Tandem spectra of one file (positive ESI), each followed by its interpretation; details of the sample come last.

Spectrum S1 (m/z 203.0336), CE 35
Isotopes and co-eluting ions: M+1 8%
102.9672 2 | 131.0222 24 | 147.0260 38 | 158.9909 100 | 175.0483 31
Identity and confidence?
Ion formula probably C11H7O4+. Possibly formed in the source. Some main peaks are unassigned, so the spectrum may be mixed. Elutes at 4519 s.

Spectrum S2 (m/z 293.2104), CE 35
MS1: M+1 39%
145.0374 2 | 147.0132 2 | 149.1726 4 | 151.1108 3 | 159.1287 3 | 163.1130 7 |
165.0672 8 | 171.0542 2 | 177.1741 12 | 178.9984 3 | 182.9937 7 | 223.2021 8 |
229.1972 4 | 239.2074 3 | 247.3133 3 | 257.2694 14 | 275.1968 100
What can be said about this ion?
Ion formula probably C18H29O3+. Elutes at 4559 s.

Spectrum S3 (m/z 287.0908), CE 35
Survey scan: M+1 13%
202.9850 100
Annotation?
Ion formula probably C16H15O5+. This scan alone may not settle the call. Some main peaks are unassigned, so the spectrum may be mixed. Elutes at 4537 s.

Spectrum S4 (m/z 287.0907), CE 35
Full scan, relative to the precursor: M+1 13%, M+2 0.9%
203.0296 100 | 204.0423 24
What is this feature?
Ion formula probably C16H15O5+. Some main peaks are unassigned, so the spectrum may be mixed. Elutes at 4518 s.

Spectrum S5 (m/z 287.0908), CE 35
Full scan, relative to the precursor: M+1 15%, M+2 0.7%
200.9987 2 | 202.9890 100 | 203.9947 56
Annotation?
Ion formula probably C16H15O5+. This scan alone may not settle the call. Some main peaks are unassigned, so the spectrum may be mixed. Elutes at 4539 s.

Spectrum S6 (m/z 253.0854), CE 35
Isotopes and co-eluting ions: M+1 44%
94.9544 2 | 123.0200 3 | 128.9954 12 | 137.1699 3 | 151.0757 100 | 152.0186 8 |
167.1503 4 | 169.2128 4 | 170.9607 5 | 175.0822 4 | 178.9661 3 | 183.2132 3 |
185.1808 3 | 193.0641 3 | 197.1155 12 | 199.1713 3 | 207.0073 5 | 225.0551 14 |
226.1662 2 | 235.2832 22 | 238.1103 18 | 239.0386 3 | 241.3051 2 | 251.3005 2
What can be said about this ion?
Neutral losses: C2H4 to 225.0551. Small ions: 151.0757 C9H11O2+. Elutes at 4571 s.

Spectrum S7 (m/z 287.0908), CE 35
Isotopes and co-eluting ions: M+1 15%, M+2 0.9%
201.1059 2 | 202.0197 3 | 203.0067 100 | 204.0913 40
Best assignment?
Ion formula probably C16H15O5+. This scan alone may not settle the call. Some main peaks are unassigned, so the spectrum may be mixed. Elutes at 4541 s.

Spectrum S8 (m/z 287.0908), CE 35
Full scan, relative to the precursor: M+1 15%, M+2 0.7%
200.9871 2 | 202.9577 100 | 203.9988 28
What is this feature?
Ion formula probably C16H15O5+. This scan alone may not settle the call. Some main peaks are unassigned, so the spectrum may be mixed. Elutes at 4542 s.

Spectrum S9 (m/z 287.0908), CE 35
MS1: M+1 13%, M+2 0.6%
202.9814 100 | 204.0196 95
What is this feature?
Ion formula probably C16H15O5+. This scan alone may not settle the call. Some main peaks are unassigned, so the spectrum may be mixed. Elutes at 4514 s.

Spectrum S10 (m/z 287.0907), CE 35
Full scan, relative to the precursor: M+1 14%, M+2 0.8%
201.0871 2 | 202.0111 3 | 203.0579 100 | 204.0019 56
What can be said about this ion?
Ion formula probably C16H15O5+. This scan alone may not settle the call. Some main peaks are unassigned, so the spectrum may be mixed. Elutes at 4516 s.

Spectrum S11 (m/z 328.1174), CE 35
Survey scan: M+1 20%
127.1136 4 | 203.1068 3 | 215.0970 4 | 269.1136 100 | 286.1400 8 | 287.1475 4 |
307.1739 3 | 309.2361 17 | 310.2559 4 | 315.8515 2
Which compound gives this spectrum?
Ion formula probably C18H18NO5+. This ion alone may not settle the call. Some main peaks are unassigned, so the spectrum may be mixed. Elutes at 4513 s.

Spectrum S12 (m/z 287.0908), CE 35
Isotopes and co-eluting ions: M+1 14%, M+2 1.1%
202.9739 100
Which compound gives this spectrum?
Ion formula probably C16H15O5+. This scan alone may not settle the call. Some main peaks are unassigned, so the spectrum may be mixed. Elutes at 4533 s.

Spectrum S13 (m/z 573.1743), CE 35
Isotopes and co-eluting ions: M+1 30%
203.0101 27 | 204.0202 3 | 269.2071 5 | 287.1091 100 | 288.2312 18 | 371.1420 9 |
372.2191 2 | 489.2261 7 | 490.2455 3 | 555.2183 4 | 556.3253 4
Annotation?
No confident match or formula. Elutes at 4510 s.

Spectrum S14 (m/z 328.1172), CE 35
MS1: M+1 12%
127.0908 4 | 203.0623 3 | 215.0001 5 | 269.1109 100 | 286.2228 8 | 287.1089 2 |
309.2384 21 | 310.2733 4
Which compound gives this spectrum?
Ion formula probably C18H18NO5+. This ion alone may not settle the call. Some main peaks are unassigned, so the spectrum may be mixed. Elutes at 4512 s.

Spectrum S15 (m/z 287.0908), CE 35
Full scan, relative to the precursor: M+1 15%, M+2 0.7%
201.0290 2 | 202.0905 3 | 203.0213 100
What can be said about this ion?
Ion formula probably C16H15O5+. This scan alone may not settle the call. Some main peaks are unassigned, so the spectrum may be mixed. Elutes at 4535 s.

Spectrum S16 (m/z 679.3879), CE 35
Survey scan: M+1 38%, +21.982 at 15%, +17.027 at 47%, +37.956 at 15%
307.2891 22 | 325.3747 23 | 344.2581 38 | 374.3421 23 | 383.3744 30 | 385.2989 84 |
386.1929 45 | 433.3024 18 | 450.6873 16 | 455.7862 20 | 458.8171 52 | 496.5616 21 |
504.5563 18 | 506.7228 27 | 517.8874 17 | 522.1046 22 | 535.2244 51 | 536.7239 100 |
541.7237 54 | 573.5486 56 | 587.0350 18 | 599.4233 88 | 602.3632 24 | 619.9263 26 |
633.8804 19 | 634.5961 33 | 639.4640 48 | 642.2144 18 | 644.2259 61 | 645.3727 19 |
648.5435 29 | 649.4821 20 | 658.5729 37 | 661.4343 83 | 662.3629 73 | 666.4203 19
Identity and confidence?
Neutral losses: NH3 to 662.3629, HPO3 to 599.4233. Elutes at 4550 s.

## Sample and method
Listed for the study as a whole: Petroselinum crispum, blank sample
Instrument: LTQ-FT (Thermo Fisher Scientific)
This injection: cultivar: Paramount; tissue: shoot; organism: Petroselinum crispum; treatment: cultivation shelf grown
Dataset: LC-MS analysis of parsley
